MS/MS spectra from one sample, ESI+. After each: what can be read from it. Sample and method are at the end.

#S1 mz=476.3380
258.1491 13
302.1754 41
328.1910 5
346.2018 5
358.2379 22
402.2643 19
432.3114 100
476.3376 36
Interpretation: Formula candidates: C28H46NO5+ 0.85. If C28H46NO5+: assigned ions: 432.3114 C26H42NO4+, 402.2643 C24H36NO4+, 358.2379 C22H32NO3+, 346.2018 C20H28NO4+, 302.1754 C18H24NO3+, 258.1491 C16H20NO2+. Eluted at 7.2 min.

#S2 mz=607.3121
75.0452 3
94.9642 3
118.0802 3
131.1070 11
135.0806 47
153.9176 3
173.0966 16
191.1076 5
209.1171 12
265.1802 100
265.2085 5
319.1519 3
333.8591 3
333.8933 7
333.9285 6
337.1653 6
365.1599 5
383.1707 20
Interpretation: Likely formula C32H46O11 ([M+H]+, ion C32H47O11+). Likely class: Benzene and substituted derivatives. Eluted at 7.2 min.
Peak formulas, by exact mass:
383.1707 C19H27O8+
365.1599 C19H25O7+
337.1653 C18H25O6+
265.1802 C16H25O3+
209.1171 C12H17O3+
191.1076 C12H15O2+
173.0966 C12H13O+
135.0806 C9H11O+
131.1070 C7H15O2+

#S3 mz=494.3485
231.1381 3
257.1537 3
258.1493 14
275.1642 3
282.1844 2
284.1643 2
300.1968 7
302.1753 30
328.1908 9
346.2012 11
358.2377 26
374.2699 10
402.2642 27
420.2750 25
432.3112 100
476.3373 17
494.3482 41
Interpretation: Best ion formula, uncertain: C28H48NO6+. Eluted at 7.3 min.
Peak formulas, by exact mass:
494.3482 C28H48NO6+ precursor
476.3373 C28H46NO5+ loss of H2O
432.3112 C26H42NO4+ loss of C2H6O2
420.2750 C24H38NO5+ loss of C4H10O
374.2699 C23H36NO3+ loss of C5H12O3
258.1493 C16H20NO2+

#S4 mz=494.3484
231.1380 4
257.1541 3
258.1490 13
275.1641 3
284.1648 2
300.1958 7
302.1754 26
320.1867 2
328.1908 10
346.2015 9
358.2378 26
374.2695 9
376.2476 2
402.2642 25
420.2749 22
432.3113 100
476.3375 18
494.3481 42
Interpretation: Best ion formula, uncertain: C28H48NO6+. Eluted at 7.2 min.
Peak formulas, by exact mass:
494.3481 C28H48NO6+ precursor
476.3375 C28H46NO5+ loss of H2O
432.3113 C26H42NO4+ loss of C2H6O2
420.2749 C24H38NO5+ loss of C4H10O
374.2695 C23H36NO3+ loss of C5H12O3
258.1490 C16H20NO2+

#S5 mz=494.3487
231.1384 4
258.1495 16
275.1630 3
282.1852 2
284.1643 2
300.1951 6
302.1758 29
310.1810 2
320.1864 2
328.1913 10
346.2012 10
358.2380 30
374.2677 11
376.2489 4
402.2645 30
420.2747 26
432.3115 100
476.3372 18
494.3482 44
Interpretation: Best ion formula, uncertain: C28H48NO6+. Eluted at 7.3 min.
Peak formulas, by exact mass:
494.3482 C28H48NO6+ precursor
476.3372 C28H46NO5+ loss of H2O
432.3115 C26H42NO4+ loss of C2H6O2
420.2747 C24H38NO5+ loss of C4H10O
258.1495 C16H20NO2+

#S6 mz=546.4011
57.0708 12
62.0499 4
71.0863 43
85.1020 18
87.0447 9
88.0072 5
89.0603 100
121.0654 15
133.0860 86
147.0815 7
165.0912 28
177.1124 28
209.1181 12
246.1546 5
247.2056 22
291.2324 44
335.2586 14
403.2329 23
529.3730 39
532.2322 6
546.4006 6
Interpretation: Tentatively CCCCCCCCCc1ccc(OCCOCCOCCOCCOCCOCCOCCO)cc1 (C29H52O8, [M+NH4]+). Likely class: Phenol ethers. Eluted at 7.2 min.
Possible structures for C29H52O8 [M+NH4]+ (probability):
55% CCCCCCCCCc1ccc(OCCOCCOCCOCCOCCOCCOCCO)cc1
9% CCCCCCC(C)(C)c1ccc(OCCOCCOCCOCCOCCOCCOCCO)cc1
4% CCC(C)CCC(CC)c1ccc(OCCOCCOCCOCCOCCOCCOCCO)cc1
32% none of these
Peak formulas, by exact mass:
546.4006 C29H56NO8+ precursor
529.3730 C29H53O8+ loss of NH3
403.2329 C20H35O8+ loss of C9H21N
291.2324 C19H31O2+
247.2056 C17H27O+
209.1181 C12H17O3+
165.0912 C10H13O2+
147.0815 C10H11O+
121.0654 C8H9O+
87.0447 C4H7O2+
85.1020 C6H13+
71.0863 C5H11+
57.0708 C4H9+

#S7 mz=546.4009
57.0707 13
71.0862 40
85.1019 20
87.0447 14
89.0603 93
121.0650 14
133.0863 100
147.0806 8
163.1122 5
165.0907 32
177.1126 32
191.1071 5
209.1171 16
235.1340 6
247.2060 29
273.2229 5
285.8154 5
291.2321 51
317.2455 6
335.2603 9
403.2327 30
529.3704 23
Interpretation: [M+NH4]+ of C29H52O8; a weak lead is CCCCCCCCCc1ccc(OCCOCCOCCOCCOCCOCCOCCO)cc1 or something close to it. Likely class: Benzene and substituted derivatives. Eluted at 7.2 min.
Possible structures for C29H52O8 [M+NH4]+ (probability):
22% CCCCCCCCCc1ccc(OCCOCCOCCOCCOCCOCCOCCO)cc1
18% CCCCCCC(C)(C)c1ccc(OCCOCCOCCOCCOCCOCCOCCO)cc1
60% none of these
Peak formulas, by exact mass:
403.2327 C20H35O8+ loss of C9H21N
291.2321 C19H31O2+
273.2229 C19H29O+
247.2060 C17H27O+
235.1340 C14H19O3+
209.1171 C12H17O3+
191.1071 C12H15O2+
165.0907 C10H13O2+
163.1122 C11H15O+
147.0806 C10H11O+
121.0650 C8H9O+
87.0447 C4H7O2+
85.1019 C6H13+
71.0862 C5H11+
57.0707 C4H9+

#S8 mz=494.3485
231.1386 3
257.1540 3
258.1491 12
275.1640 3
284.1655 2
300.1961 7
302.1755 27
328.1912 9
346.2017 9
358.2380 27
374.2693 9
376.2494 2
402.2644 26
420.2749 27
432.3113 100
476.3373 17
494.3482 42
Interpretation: Best ion formula, uncertain: C28H48NO6+. Eluted at 7.2 min.
Peak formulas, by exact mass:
494.3482 C28H48NO6+ precursor
476.3373 C28H46NO5+ loss of H2O
432.3113 C26H42NO4+ loss of C2H6O2
420.2749 C24H38NO5+ loss of C4H10O
374.2693 C23H36NO3+ loss of C5H12O3
258.1491 C16H20NO2+

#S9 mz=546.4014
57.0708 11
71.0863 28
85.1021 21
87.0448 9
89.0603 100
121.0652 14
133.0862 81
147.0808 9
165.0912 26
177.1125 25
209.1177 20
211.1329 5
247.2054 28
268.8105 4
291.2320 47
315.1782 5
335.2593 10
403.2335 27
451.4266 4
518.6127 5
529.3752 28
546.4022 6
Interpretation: [M+NH4]+ of C29H52O8; a weak lead is CCCCCCCCCc1ccc(OCCOCCOCCOCCOCCOCCOCCO)cc1 or something close to it. Likely class: Benzene and substituted derivatives. Eluted at 7.3 min.
Possible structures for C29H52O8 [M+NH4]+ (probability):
22% CCCCCCCCCc1ccc(OCCOCCOCCOCCOCCOCCOCCO)cc1
18% CCCCCCC(C)(C)c1ccc(OCCOCCOCCOCCOCCOCCOCCO)cc1
60% none of these
Peak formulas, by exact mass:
546.4022 C29H56NO8+ precursor
529.3752 C29H53O8+ loss of NH3
403.2335 C20H35O8+ loss of C9H21N
291.2320 C19H31O2+
247.2054 C17H27O+
211.1329 C12H19O3+
209.1177 C12H17O3+
165.0912 C10H13O2+
147.0808 C10H11O+
121.0652 C8H9O+
87.0448 C4H7O2+
85.1021 C6H13+
71.0863 C5H11+
57.0708 C4H9+

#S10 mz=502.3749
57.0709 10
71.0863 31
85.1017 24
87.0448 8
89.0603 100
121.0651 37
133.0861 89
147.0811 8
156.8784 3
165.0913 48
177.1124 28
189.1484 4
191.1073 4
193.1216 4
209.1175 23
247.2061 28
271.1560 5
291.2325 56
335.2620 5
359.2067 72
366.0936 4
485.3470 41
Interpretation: [M+NH4]+ of C27H48O7; a weak lead is CCCCCCCCCc1ccc(OCCOCCOCCOCCOCCOCCO)cc1 or something close to it. Likely class: Benzene and substituted derivatives. Eluted at 7.3 min.
Possible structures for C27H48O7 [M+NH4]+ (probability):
21% CCCCCCC(C)(C)c1ccc(OCCOCCOCCOCCOCCOCCO)cc1
14% CCCCCCCCCc1ccc(OCCOCCOCCOCCOCCOCCO)cc1
65% none of these
Peak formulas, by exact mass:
485.3470 C27H49O7+ loss of NH3
359.2067 C18H31O7+ loss of C9H21N
247.2061 C17H27O+
209.1175 C12H17O3+
191.1073 C12H15O2+
165.0913 C10H13O2+
147.0811 C10H11O+
121.0651 C8H9O+
87.0448 C4H7O2+
85.1017 C6H13+
71.0863 C5H11+
57.0709 C4H9+

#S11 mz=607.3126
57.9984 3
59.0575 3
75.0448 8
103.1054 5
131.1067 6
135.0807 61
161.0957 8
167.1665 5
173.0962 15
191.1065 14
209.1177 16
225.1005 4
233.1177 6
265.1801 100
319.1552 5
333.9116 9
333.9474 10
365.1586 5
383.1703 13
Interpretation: Likely formula C32H46O11 ([M+H]+, ion C32H47O11+). Likely class: Benzene and substituted derivatives. Eluted at 7.2 min.
Peak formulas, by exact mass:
383.1703 C19H27O8+
365.1586 C19H25O7+
319.1552 C18H23O5+
265.1801 C16H25O3+
233.1177 C14H17O3+
209.1177 C12H17O3+
191.1065 C12H15O2+
173.0962 C12H13O+
161.0957 C11H13O+
135.0807 C9H11O+
131.1067 C7H15O2+
75.0448 C3H7O2+

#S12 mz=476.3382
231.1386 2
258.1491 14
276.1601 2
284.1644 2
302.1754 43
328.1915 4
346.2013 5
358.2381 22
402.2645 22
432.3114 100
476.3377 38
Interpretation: Formula candidates: C28H46NO5+ 0.76. If C28H46NO5+: assigned ions: 432.3114 C26H42NO4+, 402.2645 C24H36NO4+, 358.2381 C22H32NO3+, 346.2013 C20H28NO4+, 302.1754 C18H24NO3+, 258.1491 C16H20NO2+. Eluted at 7.3 min.

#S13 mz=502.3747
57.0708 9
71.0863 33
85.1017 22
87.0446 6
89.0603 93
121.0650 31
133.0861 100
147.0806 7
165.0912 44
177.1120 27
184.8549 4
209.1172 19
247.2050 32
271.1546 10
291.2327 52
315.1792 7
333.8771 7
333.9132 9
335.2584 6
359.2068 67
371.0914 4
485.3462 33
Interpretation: [M+NH4]+ of C27H48O7; a weak lead is CCCCCCCCCc1ccc(OCCOCCOCCOCCOCCOCCO)cc1 or something close to it. Likely class: Benzene and substituted derivatives. Eluted at 7.3 min.
Possible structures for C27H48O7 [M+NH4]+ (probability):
21% CCCCCCC(C)(C)c1ccc(OCCOCCOCCOCCOCCOCCO)cc1
14% CCCCCCCCCc1ccc(OCCOCCOCCOCCOCCOCCO)cc1
65% none of these
Peak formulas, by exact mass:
485.3462 C27H49O7+ loss of NH3
359.2068 C18H31O7+ loss of C9H21N
315.1792 C16H27O6+ loss of C11H25NO
271.1546 C14H23O5+
247.2050 C17H27O+
209.1172 C12H17O3+
165.0912 C10H13O2+
147.0806 C10H11O+
121.0650 C8H9O+
87.0446 C4H7O2+
85.1017 C6H13+
71.0863 C5H11+
57.0708 C4H9+

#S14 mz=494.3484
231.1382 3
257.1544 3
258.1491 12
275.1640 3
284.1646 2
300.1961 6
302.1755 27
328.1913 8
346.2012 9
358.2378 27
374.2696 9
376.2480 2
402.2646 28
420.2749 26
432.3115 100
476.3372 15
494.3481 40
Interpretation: Best ion formula, uncertain: C28H48NO6+. Eluted at 7.3 min.
Peak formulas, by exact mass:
494.3481 C28H48NO6+ precursor
476.3372 C28H46NO5+ loss of H2O
432.3115 C26H42NO4+ loss of C2H6O2
420.2749 C24H38NO5+ loss of C4H10O
374.2696 C23H36NO3+ loss of C5H12O3
258.1491 C16H20NO2+

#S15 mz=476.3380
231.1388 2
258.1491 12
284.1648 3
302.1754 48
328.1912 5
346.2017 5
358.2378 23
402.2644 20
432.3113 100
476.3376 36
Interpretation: Formula candidates: C28H46NO5+ 0.88. If C28H46NO5+: fragment formulas: 432.3113 C26H42NO4+, 402.2644 C24H36NO4+, 358.2378 C22H32NO3+, 346.2017 C20H28NO4+, 302.1754 C18H24NO3+, 258.1491 C16H20NO2+. Eluted at 7.3 min.

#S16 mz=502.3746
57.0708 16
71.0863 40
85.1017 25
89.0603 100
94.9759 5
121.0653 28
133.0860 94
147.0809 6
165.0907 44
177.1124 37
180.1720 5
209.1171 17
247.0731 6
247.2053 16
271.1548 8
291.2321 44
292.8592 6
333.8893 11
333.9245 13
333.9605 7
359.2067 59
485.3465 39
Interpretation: [M+NH4]+ of C27H48O7; a weak lead is CCCCCCCCCc1ccc(OCCOCCOCCOCCOCCOCCO)cc1 or something close to it. Likely class: Benzene and substituted derivatives. Eluted at 7.3 min.
Possible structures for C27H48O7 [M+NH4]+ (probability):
21% CCCCCCC(C)(C)c1ccc(OCCOCCOCCOCCOCCOCCO)cc1
14% CCCCCCCCCc1ccc(OCCOCCOCCOCCOCCOCCO)cc1
65% none of these
Peak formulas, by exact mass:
485.3465 C27H49O7+ loss of NH3
359.2067 C18H31O7+ loss of C9H21N
271.1548 C14H23O5+
247.2053 C17H27O+
209.1171 C12H17O3+
165.0907 C10H13O2+
147.0809 C10H11O+
121.0653 C8H9O+
85.1017 C6H13+
71.0863 C5H11+
57.0708 C4H9+

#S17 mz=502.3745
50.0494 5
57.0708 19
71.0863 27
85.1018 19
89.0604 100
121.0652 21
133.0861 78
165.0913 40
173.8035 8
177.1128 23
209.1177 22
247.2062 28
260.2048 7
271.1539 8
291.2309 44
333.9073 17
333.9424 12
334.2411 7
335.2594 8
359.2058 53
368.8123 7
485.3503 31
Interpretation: [M+NH4]+ of C27H48O7; a weak lead is CCCCCCCCCc1ccc(OCCOCCOCCOCCOCCOCCO)cc1 or something close to it. Likely class: Benzene and substituted derivatives. Eluted at 7.2 min.
Possible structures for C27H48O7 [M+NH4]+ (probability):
21% CCCCCCC(C)(C)c1ccc(OCCOCCOCCOCCOCCOCCO)cc1
14% CCCCCCCCCc1ccc(OCCOCCOCCOCCOCCOCCO)cc1
65% none of these
Peak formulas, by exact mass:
485.3503 C27H49O7+ loss of NH3
359.2058 C18H31O7+ loss of C9H21N
271.1539 C14H23O5+
247.2062 C17H27O+
209.1177 C12H17O3+
165.0913 C10H13O2+
121.0652 C8H9O+
85.1018 C6H13+
71.0863 C5H11+
57.0708 C4H9+

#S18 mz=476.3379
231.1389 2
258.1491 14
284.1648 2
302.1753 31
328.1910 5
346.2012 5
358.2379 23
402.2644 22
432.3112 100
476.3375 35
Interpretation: Formula candidates: C28H46NO5+ 0.86. If C28H46NO5+: assigned ions: 432.3112 C26H42NO4+, 402.2644 C24H36NO4+, 358.2379 C22H32NO3+, 346.2012 C20H28NO4+, 302.1753 C18H24NO3+, 258.1491 C16H20NO2+. Eluted at 7.3 min.

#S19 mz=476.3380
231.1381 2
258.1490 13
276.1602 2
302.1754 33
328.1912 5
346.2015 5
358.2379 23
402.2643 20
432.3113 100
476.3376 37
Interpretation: Formula candidates: C28H46NO5+ 0.89. If C28H46NO5+: assigned ions: 432.3113 C26H42NO4+, 402.2643 C24H36NO4+, 358.2379 C22H32NO3+, 346.2015 C20H28NO4+, 302.1754 C18H24NO3+, 258.1490 C16H20NO2+. Eluted at 7.2 min.

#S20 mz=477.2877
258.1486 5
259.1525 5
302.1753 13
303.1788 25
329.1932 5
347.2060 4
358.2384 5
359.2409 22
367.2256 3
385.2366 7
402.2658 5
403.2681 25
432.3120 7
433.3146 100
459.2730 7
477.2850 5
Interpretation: Best ion formula, uncertain: C27H41O7+. A better scan would help confirm this. Eluted at 7.2 min.

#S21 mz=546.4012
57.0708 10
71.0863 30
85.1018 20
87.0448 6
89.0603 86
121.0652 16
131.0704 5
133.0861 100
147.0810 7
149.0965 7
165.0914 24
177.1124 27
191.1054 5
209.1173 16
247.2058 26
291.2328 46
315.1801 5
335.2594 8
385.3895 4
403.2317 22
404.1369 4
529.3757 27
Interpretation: [M+NH4]+ of C29H52O8; a weak lead is CCCCCCCCCc1ccc(OCCOCCOCCOCCOCCOCCOCCO)cc1 or something close to it. Likely class: Benzene and substituted derivatives. Eluted at 7.3 min.
Possible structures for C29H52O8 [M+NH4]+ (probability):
22% CCCCCCCCCc1ccc(OCCOCCOCCOCCOCCOCCOCCO)cc1
18% CCCCCCC(C)(C)c1ccc(OCCOCCOCCOCCOCCOCCOCCO)cc1
60% none of these
Peak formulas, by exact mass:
529.3757 C29H53O8+ loss of NH3
403.2317 C20H35O8+ loss of C9H21N
315.1801 C16H27O6+
291.2328 C19H31O2+
247.2058 C17H27O+
209.1173 C12H17O3+
165.0914 C10H13O2+
149.0965 C10H13O+
147.0810 C10H11O+
131.0704 C6H11O3+
121.0652 C8H9O+
87.0448 C4H7O2+
85.1018 C6H13+
71.0863 C5H11+
57.0708 C4H9+

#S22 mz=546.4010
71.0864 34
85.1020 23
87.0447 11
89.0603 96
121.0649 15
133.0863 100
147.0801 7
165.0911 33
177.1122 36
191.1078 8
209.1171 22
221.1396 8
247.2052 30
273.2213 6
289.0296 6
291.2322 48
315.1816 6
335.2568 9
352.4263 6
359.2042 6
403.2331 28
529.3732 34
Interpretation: [M+NH4]+ of C29H52O8; a weak lead is CCCCCCCCCc1ccc(OCCOCCOCCOCCOCCOCCOCCO)cc1 or something close to it. Likely class: Benzene and substituted derivatives. Eluted at 7.2 min.
Possible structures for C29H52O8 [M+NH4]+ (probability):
22% CCCCCCCCCc1ccc(OCCOCCOCCOCCOCCOCCOCCO)cc1
18% CCCCCCC(C)(C)c1ccc(OCCOCCOCCOCCOCCOCCOCCO)cc1
60% none of these
Peak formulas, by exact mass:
529.3732 C29H53O8+ loss of NH3
403.2331 C20H35O8+ loss of C9H21N
315.1816 C16H27O6+
291.2322 C19H31O2+
273.2213 C19H29O+
247.2052 C17H27O+
209.1171 C12H17O3+
191.1078 C12H15O2+
165.0911 C10H13O2+
147.0801 C10H11O+
121.0649 C8H9O+
87.0447 C4H7O2+
85.1020 C6H13+
71.0864 C5H11+

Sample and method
Source: Berberis aquifolium
MS platform: Orbitrap Fusion
Sample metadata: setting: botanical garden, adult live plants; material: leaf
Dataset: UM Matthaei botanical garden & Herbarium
